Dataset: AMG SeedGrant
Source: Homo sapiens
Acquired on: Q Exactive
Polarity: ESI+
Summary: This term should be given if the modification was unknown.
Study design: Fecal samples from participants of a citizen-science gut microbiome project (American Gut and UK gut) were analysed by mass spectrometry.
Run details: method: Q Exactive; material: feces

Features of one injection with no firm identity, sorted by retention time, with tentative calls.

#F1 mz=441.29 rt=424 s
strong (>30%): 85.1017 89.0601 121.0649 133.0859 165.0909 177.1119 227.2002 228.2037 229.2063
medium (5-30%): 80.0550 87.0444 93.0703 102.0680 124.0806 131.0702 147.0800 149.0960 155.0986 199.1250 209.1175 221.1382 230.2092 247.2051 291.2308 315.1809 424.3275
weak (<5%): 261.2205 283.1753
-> Low-mass fragments fit 93.0703 C7H9+, 89.0601 C4H9O2+, 87.0444 C4H7O2+, 85.1017 C6H13+. Often a marker: 89.0601 (polyethylene glycol unit); isomers are possible.

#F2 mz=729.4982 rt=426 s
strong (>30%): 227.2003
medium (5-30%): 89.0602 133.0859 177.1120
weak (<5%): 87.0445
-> Low-mass fragments fit 89.0602 C4H9O2+. Often a marker: 89.0602 (polyethylene glycol unit); isomers are possible.

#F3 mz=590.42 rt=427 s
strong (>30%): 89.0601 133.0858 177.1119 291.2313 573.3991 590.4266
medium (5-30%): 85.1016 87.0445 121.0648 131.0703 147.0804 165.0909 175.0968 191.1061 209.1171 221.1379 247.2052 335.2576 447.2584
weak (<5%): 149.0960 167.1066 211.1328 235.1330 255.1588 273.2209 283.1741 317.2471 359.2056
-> Low-mass fragments fit 89.0601 C4H9O2+, 87.0445 C4H7O2+, 85.1016 C6H13+. Often a marker: 89.0601 (polyethylene glycol unit); isomers are possible.

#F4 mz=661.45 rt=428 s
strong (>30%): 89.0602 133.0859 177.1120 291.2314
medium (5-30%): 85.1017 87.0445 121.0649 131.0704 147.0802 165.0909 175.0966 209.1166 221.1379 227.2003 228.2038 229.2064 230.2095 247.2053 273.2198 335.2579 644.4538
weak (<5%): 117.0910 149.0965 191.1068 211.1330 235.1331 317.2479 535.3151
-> Low-mass fragments fit 89.0602 C4H9O2+, 87.0445 C4H7O2+, 85.1017 C6H13+. Often a marker: 89.0602 (polyethylene glycol unit); isomers are possible.

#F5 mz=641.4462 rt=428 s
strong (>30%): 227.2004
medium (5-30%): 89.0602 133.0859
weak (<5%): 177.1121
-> Low-mass fragments fit 89.0602 C4H9O2+.

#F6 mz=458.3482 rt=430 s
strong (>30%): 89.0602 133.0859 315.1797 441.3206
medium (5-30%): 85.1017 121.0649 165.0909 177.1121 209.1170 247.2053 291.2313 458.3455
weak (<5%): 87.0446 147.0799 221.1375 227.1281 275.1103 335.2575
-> Low-mass fragments fit 89.0602 C4H9O2+, 85.1017 C6H13+. Often a marker: 89.0602 (polyethylene glycol unit); isomers are possible.

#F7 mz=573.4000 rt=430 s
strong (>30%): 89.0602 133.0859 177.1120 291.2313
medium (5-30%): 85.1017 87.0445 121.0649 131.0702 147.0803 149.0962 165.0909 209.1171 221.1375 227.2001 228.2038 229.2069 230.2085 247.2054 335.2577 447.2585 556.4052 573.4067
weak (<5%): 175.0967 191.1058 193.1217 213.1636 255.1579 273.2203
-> Low-mass fragments fit 89.0602 C4H9O2+, 87.0445 C4H7O2+, 85.1017 C6H13+. Often a marker: 89.0602 (polyethylene glycol unit); isomers are possible.

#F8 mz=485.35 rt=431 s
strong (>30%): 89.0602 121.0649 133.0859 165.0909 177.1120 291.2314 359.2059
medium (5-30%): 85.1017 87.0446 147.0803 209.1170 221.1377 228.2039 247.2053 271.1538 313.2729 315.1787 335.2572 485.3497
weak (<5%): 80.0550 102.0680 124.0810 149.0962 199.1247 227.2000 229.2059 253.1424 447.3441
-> Low-mass fragments fit 89.0602 C4H9O2+, 87.0446 C4H7O2+, 85.1017 C6H13+. Often a marker: 89.0602 (polyethylene glycol unit); isomers are possible.

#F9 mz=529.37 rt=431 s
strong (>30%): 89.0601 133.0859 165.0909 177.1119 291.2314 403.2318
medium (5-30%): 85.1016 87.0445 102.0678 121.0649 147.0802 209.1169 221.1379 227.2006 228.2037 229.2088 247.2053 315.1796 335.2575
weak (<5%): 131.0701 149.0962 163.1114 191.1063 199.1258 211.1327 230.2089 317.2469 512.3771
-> Low-mass fragments fit 89.0601 C4H9O2+, 87.0445 C4H7O2+, 85.1016 C6H13+. Often a marker: 89.0601 (polyethylene glycol unit); isomers are possible.

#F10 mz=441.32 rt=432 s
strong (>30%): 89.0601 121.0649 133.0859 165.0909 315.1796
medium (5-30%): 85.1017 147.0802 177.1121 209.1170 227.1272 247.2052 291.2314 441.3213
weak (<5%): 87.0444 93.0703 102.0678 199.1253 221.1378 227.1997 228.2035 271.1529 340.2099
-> Low-mass fragments fit 89.0601 C4H9O2+, 85.1017 C6H13+. Often a marker: 89.0601 (polyethylene glycol unit); isomers are possible.

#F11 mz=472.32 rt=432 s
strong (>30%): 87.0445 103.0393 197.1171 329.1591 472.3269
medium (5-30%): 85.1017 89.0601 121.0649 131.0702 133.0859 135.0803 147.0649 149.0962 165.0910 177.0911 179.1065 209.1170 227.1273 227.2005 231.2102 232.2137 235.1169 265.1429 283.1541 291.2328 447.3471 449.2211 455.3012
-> Low-mass fragments fit 103.0393 C4H7O3+, 89.0601 C4H9O2+, 87.0445 C4H7O2+, 85.1017 C6H13+. Often a marker: 89.0601 (polyethylene glycol unit); isomers are possible.

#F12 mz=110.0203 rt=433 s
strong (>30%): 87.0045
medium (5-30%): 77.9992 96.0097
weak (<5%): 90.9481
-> Probably not a sample metabolite as such: magnesium adduct ion, MgC2H4N3O+. Confidence 0.92.

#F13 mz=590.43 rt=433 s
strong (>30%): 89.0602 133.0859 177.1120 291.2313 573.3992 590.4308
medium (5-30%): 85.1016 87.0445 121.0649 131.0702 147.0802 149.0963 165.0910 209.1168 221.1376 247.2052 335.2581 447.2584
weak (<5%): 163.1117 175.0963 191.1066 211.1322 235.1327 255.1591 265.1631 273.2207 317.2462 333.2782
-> Low-mass fragments fit 89.0602 C4H9O2+, 87.0445 C4H7O2+, 85.1016 C6H13+. Often a marker: 89.0602 (polyethylene glycol unit); isomers are possible.

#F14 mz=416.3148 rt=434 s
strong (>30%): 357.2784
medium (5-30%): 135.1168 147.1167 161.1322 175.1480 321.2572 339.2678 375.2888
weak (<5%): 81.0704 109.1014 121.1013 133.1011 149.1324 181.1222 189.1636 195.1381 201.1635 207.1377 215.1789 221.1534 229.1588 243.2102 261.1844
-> Low-mass fragments fit 161.1322 C12H17+, 147.1167 C11H15+, 135.1168 C10H15+.

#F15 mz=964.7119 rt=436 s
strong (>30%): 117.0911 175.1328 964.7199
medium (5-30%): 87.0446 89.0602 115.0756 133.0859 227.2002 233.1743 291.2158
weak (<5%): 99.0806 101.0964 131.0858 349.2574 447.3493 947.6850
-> Low-mass fragments fit 115.0756 C6H11O2+, 89.0602 C4H9O2+, 87.0446 C4H7O2+.
